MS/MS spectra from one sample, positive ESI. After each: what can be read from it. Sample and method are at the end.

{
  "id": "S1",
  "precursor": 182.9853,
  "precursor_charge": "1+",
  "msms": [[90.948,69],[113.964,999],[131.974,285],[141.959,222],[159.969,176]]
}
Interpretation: Likely inorganic or metal-containing ion. RT = 545 s

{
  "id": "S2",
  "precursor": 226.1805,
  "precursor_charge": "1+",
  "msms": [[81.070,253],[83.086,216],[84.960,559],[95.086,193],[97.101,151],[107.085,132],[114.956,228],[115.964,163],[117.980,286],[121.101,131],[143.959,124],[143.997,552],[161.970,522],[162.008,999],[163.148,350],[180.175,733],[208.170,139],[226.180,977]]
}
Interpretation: Tentative composition C13H24NO2+. Much of the strong signal is not assigned to this ion. RT = 445 s

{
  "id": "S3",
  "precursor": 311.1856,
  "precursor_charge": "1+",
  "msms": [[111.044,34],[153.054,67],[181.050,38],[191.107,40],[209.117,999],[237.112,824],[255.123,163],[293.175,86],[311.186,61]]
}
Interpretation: C17H27O5+; most likely C17H26O5 as [M+H]+. No structure assigned. RT = 564 s.
Annotated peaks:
153.054 = C8H9O3+
209.117 = C12H17O3+
237.112 = C13H17O4+ (C4H10O lost)
255.123 = C13H19O5+ (C4H8 lost)
293.175 = C17H25O4+ (H2O lost)
311.186 = C17H27O5+ (precursor)

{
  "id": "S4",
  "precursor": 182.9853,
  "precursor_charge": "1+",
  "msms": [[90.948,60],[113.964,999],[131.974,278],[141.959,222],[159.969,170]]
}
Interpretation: Likely inorganic or metal-containing ion. RT = 320 s

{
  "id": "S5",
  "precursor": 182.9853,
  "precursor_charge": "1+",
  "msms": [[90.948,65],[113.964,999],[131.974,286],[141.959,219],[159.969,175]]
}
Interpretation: Likely inorganic or metal-containing ion. RT = 513 s

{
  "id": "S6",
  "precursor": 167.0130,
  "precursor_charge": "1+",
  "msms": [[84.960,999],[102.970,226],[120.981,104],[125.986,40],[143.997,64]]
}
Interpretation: Likely inorganic or metal-containing ion. RT = 503 s

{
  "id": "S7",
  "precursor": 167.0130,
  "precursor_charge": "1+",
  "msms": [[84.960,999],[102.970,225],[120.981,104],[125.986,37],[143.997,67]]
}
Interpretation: Likely inorganic or metal-containing ion. RT = 422 s

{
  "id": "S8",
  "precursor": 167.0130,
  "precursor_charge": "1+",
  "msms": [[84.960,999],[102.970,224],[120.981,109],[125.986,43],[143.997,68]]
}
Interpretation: Likely inorganic or metal-containing ion. RT = 326 s

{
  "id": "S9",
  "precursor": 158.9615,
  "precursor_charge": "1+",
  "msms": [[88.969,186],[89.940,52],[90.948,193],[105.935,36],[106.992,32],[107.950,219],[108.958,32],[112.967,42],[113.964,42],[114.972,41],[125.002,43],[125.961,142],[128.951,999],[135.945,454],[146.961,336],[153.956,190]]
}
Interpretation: Likely inorganic or metal-containing ion. RT = 509 s

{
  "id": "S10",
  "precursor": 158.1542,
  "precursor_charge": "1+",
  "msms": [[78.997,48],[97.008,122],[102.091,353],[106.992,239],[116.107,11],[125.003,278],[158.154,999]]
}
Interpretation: C9H20NO+; most likely C9H19NO as [M+H]+. No structure assigned. RT = 492 s

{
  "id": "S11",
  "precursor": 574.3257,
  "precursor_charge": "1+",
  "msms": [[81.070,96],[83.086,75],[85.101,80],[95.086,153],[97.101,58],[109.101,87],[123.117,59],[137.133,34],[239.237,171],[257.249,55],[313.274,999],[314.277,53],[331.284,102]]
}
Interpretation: Tentatively the lipid SQMG 16:0 (C25H48O11S, [M+NH4]+). RT = 580 s.
Annotated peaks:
81.070 = C6H9+
83.086 = C6H11+
85.101 = C6H13+
95.086 = C7H11+
97.101 = C7H13+
109.101 = C8H13+
123.117 = C9H15+
239.237 = C16H31O+
257.249 = C16H33O2+
313.274 = C19H37O3+
331.284 = C19H39O4+

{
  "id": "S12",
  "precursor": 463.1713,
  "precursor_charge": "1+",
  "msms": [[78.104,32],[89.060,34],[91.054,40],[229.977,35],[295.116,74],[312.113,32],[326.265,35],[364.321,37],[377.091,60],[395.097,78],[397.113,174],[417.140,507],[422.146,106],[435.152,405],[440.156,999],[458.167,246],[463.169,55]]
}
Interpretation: Tentative composition C22H27N2O9+. This ion alone may not settle the call. Much of the strong signal is not assigned to this ion. RT = 587 s

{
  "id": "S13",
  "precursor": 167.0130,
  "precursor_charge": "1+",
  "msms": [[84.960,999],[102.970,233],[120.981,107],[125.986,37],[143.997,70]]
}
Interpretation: Likely inorganic or metal-containing ion. RT = 459 s

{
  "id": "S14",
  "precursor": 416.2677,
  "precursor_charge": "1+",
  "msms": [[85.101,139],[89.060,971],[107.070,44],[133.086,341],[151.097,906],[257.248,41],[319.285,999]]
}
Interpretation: Tentatively 2-[2-(2-dodecoxyethoxy)ethoxy]ethyl hydrogen sulfate, CCCCCCCCCCCCOCCOCCOCCOS(=O)(=O)O or a related isomer (C18H38O7S, [M+NH4]+). Class: Organic sulfuric acids and derivatives. RT = 583 s.
Annotated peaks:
85.101 = C6H13+
89.060 = C4H9O2+
107.070 = C4H11O3+
133.086 = C6H13O3+
151.097 = C6H15O4+
257.248 = C16H33O2+
319.285 = C18H39O4+ (H3NO3S lost)
Chance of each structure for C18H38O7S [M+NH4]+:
2-[2-(2-dodecoxyethoxy)ethoxy]ethyl hydrogen sulfate, CCCCCCCCCCCCOCCOCCOCCOS(=O)(=O)O 0.48
other 0.52

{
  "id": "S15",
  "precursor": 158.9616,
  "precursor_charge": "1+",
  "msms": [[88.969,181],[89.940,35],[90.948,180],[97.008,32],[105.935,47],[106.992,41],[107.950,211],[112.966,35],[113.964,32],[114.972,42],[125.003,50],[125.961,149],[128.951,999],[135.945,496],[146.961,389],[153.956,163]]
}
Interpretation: Likely inorganic or metal-containing ion. RT = 350 s

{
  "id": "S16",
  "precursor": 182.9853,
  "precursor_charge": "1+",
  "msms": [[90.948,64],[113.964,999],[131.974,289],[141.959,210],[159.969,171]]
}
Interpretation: Likely inorganic or metal-containing ion. RT = 389 s

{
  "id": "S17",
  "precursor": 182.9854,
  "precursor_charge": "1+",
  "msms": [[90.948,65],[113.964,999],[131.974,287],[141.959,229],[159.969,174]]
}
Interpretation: Likely inorganic or metal-containing ion. RT = 416 s

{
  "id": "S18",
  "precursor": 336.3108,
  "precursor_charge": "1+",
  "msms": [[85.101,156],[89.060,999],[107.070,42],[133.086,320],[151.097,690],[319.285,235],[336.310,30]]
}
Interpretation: Likely Triethylene Glycol Monododecyl Ether, CCCCCCCCCCCCOCCOCCOCCO or a close isomer (C18H38O4, [M+NH4]+). Class: Organooxygen compounds. RT = 583 s.
Annotated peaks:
85.101 = C6H13+
107.070 = C4H11O3+
151.097 = C6H15O4+
319.285 = C18H39O4+ (NH3 lost)
336.310 = C18H42NO4+ (precursor)
Chance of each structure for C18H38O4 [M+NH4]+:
Triethylene Glycol Monododecyl Ether, CCCCCCCCCCCCOCCOCCOCCO 0.72
2-[2-[2-(10-methylundecoxy)ethoxy]ethoxy]ethanol, CC(C)CCCCCCCCCOCCOCCOCCO 0.06
2-[2-[2-(3-methylundecoxy)ethoxy]ethoxy]ethanol, CCCCCCCCC(C)CCOCCOCCOCCO 0.05
2-[2-[2-(9-methylundecoxy)ethoxy]ethoxy]ethanol, CCC(C)CCCCCCCCOCCOCCOCCO 0.04
2-[2-[2-(5-methylundecoxy)ethoxy]ethoxy]ethanol, CCCCCCC(C)CCCCOCCOCCOCCO 0.03
other 0.10

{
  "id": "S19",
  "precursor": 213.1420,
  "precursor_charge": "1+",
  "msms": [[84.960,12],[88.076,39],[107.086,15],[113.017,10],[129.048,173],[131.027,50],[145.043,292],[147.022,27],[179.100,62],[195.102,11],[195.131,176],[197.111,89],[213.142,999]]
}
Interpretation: Losses from the precursor: H2O to 195.131. Low-mass fragments fit 107.086 C8H11+. RT = 341 s

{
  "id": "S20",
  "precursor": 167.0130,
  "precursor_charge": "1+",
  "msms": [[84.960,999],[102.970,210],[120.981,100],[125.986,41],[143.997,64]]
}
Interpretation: Likely inorganic or metal-containing ion. RT = 567 s

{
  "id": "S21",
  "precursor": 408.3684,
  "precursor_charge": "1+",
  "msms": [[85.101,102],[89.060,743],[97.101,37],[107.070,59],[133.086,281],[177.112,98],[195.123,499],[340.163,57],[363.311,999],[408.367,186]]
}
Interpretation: Tentatively 2-[2-[2-(2-tetradecoxyethoxy)ethoxy]ethoxy]ethanol, CCCCCCCCCCCCCCOCCOCCOCCOCCO or a related isomer (C22H46O5, [M+NH4]+). Class: Organooxygen compounds. RT = 591 s.
Annotated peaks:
85.101 = C6H13+
107.070 = C4H11O3+
195.123 = C8H19O5+
363.311 = C20H43O5+ (C2H7N lost)
408.367 = C22H50NO5+ (precursor)
Chance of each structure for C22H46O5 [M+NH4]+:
2-[2-[2-(2-tetradecoxyethoxy)ethoxy]ethoxy]ethanol, CCCCCCCCCCCCCCOCCOCCOCCOCCO 0.41
other 0.59

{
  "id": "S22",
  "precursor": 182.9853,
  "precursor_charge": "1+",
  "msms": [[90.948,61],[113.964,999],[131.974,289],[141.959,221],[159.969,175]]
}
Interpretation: Likely inorganic or metal-containing ion. RT = 475 s

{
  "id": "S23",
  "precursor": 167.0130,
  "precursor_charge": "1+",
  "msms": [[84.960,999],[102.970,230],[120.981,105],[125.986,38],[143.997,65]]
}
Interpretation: Likely inorganic or metal-containing ion. RT = 374 s

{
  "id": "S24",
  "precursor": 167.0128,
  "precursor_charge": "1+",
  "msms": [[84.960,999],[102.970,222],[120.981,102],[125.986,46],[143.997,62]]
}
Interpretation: Likely inorganic or metal-containing ion. RT = 589 s

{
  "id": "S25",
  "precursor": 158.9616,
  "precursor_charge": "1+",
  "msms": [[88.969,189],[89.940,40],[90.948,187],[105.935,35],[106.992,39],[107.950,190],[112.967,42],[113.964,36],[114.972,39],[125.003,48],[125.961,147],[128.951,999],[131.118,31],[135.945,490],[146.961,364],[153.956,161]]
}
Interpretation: Likely inorganic or metal-containing ion. RT = 376 s

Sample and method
MS platform: Q Exactive
Study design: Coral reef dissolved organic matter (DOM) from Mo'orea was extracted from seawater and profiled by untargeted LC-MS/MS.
Run type: blank
Method: Q Exactive LC-MS/MS, PPL extract
Study: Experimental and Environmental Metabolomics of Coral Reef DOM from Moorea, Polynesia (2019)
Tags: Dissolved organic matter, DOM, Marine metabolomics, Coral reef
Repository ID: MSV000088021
